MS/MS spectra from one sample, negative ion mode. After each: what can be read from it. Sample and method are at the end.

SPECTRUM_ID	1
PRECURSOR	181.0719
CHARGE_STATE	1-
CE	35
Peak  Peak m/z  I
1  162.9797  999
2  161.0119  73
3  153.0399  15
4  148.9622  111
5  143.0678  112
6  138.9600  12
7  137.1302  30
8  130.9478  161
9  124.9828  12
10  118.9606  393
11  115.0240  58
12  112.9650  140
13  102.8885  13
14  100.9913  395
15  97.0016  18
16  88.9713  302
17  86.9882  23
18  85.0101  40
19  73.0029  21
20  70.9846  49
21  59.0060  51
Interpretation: Ion formula probably C6H13O6-. A better scan would help confirm this. Some main peaks are unassigned, so the spectrum may be mixed. Observed at 4947 s.

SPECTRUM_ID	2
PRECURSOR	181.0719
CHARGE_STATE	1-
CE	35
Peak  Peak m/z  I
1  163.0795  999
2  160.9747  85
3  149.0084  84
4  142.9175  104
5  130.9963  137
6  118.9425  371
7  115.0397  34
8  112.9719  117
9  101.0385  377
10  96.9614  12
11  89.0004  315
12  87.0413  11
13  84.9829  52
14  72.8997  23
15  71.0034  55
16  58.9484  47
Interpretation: Ion formula probably C6H13O6-. A better scan would help confirm this. Some main peaks are unassigned, so the spectrum may be mixed. Observed at 4886 s.

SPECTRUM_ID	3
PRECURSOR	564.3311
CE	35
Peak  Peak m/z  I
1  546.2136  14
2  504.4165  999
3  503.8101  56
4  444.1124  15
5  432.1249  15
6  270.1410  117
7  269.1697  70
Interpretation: Ion formula probably C27H51NO9P-. A better scan would help confirm this. Some main peaks are unassigned, so the spectrum may be mixed. Observed at 4909 s.

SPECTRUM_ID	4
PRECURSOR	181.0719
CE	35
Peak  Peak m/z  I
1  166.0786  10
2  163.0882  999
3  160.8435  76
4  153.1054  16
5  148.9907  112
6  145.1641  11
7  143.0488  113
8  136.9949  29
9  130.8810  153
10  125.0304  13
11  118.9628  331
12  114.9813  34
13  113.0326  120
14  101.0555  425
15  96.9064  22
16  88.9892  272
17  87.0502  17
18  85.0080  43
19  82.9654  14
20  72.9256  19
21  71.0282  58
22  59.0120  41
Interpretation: Ion formula probably C6H13O6-. A better scan would help confirm this. Some main peaks are unassigned, so the spectrum may be mixed. The spectrum may be mixed. Observed at 4927 s.

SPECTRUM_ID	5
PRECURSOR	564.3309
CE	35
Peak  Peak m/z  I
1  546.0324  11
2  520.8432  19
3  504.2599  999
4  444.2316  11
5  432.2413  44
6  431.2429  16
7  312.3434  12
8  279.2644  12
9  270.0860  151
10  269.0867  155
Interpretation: Ion formula probably C27H51NO9P-. A better scan would help confirm this. Some main peaks are unassigned, so the spectrum may be mixed. Observed at 4827 s.

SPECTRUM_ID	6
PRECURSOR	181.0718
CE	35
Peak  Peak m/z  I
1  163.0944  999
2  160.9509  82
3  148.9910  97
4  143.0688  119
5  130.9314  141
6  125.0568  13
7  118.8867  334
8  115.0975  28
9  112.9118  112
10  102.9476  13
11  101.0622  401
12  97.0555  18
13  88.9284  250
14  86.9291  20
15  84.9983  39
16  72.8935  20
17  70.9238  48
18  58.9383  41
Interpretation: Ion formula probably C6H13O6-. A better scan would help confirm this. Some main peaks are unassigned, so the spectrum may be mixed. Observed at 4743 s.

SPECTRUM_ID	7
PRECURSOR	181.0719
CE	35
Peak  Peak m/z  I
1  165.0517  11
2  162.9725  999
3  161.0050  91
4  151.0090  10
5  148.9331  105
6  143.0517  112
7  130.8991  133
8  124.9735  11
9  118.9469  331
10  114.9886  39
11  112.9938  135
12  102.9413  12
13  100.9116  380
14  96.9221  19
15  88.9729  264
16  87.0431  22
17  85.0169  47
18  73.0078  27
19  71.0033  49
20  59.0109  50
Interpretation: Ion formula probably C6H13O6-. A better scan would help confirm this. Some main peaks are unassigned, so the spectrum may be mixed. Observed at 4838 s.

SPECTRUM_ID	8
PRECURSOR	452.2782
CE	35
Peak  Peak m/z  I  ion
1  389.4053  13
2  255.2332  999  C16H31O2-
3  214.2177  11
4  196.0493  19
5  145.0594  15
Interpretation: Tentatively the lipid LPE 16:0 (C21H44NO7P, [M-H]-). Observed at 5009 s.

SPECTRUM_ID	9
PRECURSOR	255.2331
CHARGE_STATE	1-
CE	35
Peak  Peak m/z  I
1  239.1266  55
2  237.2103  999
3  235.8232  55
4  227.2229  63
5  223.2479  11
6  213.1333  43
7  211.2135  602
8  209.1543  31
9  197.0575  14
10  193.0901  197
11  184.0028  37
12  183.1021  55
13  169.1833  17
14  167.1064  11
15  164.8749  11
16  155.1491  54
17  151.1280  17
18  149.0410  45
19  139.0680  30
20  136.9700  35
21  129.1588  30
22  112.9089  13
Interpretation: Ion formula probably C16H31O2-. Some main peaks are unassigned, so the spectrum may be mixed. Observed at 5006 s.

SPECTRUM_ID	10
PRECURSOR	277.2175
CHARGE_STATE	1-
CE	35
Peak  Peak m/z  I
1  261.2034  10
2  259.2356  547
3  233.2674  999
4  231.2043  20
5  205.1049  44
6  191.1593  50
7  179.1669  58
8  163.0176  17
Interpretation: Ion formula probably C18H29O2-. A better scan would help confirm this. Some main peaks are unassigned, so the spectrum may be mixed. Observed at 4862 s.

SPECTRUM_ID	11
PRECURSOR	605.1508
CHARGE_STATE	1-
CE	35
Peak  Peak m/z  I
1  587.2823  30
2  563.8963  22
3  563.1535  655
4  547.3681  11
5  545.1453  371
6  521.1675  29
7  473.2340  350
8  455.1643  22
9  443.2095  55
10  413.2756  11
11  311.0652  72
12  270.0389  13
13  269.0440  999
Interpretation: Composition C28H29O15-; not identified further. A better scan would help confirm this. Some main peaks are unassigned, so the spectrum may be mixed. Observed at 5017 s.

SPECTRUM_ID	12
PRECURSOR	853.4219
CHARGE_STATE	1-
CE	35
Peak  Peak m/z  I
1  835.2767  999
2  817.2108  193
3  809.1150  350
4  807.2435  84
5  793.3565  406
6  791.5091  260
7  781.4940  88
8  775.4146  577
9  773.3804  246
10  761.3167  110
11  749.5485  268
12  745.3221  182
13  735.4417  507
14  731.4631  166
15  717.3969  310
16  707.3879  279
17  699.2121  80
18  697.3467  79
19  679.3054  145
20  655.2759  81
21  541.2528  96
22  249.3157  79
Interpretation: Ion formula probably C43H65O17-. A better scan would help confirm this. Some main peaks are unassigned, so the spectrum may be mixed. Observed at 4774 s.

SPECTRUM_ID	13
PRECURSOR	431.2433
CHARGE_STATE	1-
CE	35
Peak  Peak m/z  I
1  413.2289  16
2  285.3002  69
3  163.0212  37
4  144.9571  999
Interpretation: Ion formula probably C25H35O6-. A better scan would help confirm this. Some main peaks are unassigned, so the spectrum may be mixed. Observed at 4991 s.

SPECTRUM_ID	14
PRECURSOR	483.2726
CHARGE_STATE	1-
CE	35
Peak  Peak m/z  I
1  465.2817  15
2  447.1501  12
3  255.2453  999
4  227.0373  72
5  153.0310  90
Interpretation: Ion formula probably C22H44O9P-. A better scan would help confirm this. Some main peaks are unassigned, so the spectrum may be mixed. Observed at 4749 s.

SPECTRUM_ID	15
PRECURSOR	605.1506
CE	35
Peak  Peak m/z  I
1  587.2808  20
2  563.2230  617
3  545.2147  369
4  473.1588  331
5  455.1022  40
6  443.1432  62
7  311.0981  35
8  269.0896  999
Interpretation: Composition C28H29O15-; not identified further. A better scan would help confirm this. Some main peaks are unassigned, so the spectrum may be mixed. Observed at 4977 s.

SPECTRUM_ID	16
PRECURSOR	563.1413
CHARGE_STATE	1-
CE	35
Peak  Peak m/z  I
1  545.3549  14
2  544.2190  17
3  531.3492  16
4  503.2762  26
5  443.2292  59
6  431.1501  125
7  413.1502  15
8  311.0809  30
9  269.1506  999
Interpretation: Composition C26H27O14-; not identified further. A better scan would help confirm this. Some main peaks are unassigned, so the spectrum may be mixed. Observed at 4808 s.

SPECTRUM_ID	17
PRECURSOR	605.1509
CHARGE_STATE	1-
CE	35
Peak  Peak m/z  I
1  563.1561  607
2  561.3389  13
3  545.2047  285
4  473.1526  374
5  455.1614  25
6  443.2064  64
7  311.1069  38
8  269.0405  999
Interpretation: Ion formula probably C28H29O15-. Some main peaks are unassigned, so the spectrum may be mixed. Observed at 4828 s.

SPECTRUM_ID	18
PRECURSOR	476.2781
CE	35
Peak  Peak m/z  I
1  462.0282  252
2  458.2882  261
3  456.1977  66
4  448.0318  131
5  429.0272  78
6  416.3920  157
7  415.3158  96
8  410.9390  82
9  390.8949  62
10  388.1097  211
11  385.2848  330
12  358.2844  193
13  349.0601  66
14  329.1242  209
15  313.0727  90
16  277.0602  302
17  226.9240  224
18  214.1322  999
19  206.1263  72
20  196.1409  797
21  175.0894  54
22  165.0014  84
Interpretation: Ion formula probably C23H43NO7P-. A better scan would help confirm this. Some main peaks are unassigned, so the spectrum may be mixed. Observed at 4782 s.

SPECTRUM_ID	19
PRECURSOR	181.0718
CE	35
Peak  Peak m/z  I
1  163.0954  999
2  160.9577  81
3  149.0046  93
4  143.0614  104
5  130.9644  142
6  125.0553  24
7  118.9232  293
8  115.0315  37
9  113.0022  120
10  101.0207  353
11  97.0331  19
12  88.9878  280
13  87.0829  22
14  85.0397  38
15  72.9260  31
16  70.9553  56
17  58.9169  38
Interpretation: Ion formula probably C6H13O6-. Some main peaks are unassigned, so the spectrum may be mixed. Observed at 5026 s.

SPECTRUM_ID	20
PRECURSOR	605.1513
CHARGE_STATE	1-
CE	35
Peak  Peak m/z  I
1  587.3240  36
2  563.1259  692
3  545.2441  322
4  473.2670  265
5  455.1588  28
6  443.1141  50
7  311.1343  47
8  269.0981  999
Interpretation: Ion formula probably C28H29O15-. A better scan would help confirm this. Some main peaks are unassigned, so the spectrum may be mixed. Observed at 4868 s.

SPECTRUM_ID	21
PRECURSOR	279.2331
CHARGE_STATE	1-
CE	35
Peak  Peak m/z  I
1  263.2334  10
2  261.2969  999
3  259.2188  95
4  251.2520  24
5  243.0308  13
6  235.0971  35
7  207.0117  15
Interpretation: Ion formula probably C18H31O2-. A better scan would help confirm this. Some main peaks are unassigned, so the spectrum may be mixed. Observed at 4778 s.

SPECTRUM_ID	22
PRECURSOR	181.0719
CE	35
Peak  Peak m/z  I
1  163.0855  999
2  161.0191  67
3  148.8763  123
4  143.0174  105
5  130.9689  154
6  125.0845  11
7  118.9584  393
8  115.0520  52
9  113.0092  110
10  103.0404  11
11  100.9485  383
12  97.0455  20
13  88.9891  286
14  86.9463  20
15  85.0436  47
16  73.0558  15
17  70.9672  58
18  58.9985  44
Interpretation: Ion formula probably C6H13O6-. Some main peaks are unassigned, so the spectrum may be mixed. Observed at 4797 s.

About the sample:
Listed for the study as a whole: Petroselinum crispum, blank sample
Mass spectrometer: LTQ-FT (Thermo Fisher Scientific)
This injection: organism: Petroselinum crispum; cultivar: Paramount; tissue: shoot; treatment: greenhouse grown, 15N labeled
Title: LC-MS analysis of parsley
